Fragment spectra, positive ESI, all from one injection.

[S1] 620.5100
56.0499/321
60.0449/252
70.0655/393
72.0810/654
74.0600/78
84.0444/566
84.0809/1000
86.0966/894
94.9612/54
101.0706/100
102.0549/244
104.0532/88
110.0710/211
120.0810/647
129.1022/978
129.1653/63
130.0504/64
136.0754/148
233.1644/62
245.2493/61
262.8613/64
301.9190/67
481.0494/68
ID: Fragments with one fitting formula: 129.1022 C6H13N2O+, 86.0966 C5H12N+, 84.0809 C5H10N+. Commonly read as 86.0966 (leucine or isoleucine immonium), 84.0809 (lysine or pipecolate immonium), though other structures fit. Ranked ion formulas (unconfirmed): C35H66N5O4+ (score 0.17, explains 87%). Elutes at 235 s.

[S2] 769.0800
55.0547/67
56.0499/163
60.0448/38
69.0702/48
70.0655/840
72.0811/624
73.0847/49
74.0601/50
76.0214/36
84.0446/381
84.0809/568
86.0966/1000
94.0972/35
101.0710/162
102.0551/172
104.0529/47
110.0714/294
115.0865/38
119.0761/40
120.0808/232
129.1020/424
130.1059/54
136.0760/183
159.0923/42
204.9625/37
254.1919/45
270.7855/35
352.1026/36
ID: Fragments with one fitting formula: 86.0966 C5H12N+, 72.0811 C4H10N+, 70.0655 C4H8N+. Commonly read as 86.0966 (leucine or isoleucine immonium), 70.0655 (proline immonium), though other structures fit. Elutes at 291 s.

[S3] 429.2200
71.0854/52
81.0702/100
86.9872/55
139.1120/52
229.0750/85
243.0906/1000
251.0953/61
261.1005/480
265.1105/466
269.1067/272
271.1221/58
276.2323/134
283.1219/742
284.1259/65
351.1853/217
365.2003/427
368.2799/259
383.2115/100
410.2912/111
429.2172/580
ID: Fragments with one fitting formula: 139.1120 C9H15O+, 81.0702 C6H9+, 71.0854 C5H11+. Elutes at 303 s.

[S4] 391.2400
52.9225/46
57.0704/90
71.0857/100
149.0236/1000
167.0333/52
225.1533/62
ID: Fragments with one fitting formula: 71.0857 C5H11+, 57.0704 C4H9+. Elutes at 314 s.

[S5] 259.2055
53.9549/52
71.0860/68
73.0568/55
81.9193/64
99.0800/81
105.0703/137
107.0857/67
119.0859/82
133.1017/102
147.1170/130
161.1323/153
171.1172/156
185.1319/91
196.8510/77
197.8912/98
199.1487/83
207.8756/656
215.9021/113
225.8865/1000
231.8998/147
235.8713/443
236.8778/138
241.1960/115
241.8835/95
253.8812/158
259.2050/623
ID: Neutral losses: H2O to 241.1960. Ion formula C18H27O+; adduct and structure open. A better scan would help confirm this. Some main peaks are unassigned, so the spectrum may be mixed. Elutes at 318 s.

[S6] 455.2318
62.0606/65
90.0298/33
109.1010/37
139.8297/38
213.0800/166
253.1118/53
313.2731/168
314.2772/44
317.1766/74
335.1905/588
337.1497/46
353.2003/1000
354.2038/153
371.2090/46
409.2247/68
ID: Fragments with one fitting formula: 62.0606 C2H8NO+. Ranked ion formulas (unconfirmed): C21H35N4O5S+ (score 0.35, explains 87%). Elutes at 378 s.

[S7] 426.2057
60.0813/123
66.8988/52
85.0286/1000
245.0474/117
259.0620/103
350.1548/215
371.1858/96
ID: Ranked ion formulas (unconfirmed): C28H28NO3+ (score 0.74, explains 82%). Top candidate: [M+H]+ of C28H27NO3. If C28H28NO3+: fragment formulas: 350.1548 C25H20NO+, 85.0286 C4H5O2+, 60.0813 C3H10N+. Elutes at 403 s.

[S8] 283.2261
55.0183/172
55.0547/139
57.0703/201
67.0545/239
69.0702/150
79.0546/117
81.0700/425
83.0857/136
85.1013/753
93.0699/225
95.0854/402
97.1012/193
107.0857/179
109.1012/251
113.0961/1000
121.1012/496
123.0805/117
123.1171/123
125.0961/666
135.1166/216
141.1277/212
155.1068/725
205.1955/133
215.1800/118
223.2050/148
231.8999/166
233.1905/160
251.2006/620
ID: Neutral losses: CH4O to 251.2006, C2H4O2 to 223.2050. Tentatively the lipid FA 16:2;O methyl ester (C17H30O3, [M+H]+). (p = 0.61). Elutes at 424 s.

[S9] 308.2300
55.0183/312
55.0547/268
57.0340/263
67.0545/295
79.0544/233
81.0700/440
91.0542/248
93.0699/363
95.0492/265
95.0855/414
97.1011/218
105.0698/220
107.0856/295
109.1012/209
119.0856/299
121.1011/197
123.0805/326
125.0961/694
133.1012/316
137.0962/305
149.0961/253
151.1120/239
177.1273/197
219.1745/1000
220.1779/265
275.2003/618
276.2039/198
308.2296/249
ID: Fragments with one fitting formula: 125.0961 C8H13O+, 95.0855 C7H11+, 81.0700 C6H9+. Elutes at 424 s.

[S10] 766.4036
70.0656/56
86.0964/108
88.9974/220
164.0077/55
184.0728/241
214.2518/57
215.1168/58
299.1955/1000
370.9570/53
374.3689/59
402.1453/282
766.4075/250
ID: Fragments with one fitting formula: 86.0964 C5H12N+, 70.0656 C4H8N+. Elutes at 428 s.

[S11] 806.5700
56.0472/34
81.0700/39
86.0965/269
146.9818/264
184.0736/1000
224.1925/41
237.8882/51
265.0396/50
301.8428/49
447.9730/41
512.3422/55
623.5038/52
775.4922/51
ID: Tentative composition C44H82NNaO8P+. (p = 0.60). Elutes at 447 s.

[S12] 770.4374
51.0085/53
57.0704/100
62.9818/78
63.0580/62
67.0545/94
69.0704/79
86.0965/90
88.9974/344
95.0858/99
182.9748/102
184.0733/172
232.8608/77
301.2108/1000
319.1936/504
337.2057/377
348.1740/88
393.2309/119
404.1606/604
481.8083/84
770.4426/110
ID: Fragments with one fitting formula: 95.0858 C7H11+, 67.0545 C5H7+, 57.0704 C4H9+. Elutes at 461 s.

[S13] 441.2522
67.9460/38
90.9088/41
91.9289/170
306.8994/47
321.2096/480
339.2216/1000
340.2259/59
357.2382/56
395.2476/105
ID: Neutral losses: CH2O2 to 395.2476. Ranked ion formulas (unconfirmed): C20H43O6P2+ (score 0.34, explains 64%); C21H37N4O4S+ (score 0.10, explains 64%). Elutes at 498 s.

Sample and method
Organism: Mus musculus
Acquired on: Q Exactive
Sample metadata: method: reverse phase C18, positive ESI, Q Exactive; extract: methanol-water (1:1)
Project: ABX 3D Mouse Plates 1-16
MassIVE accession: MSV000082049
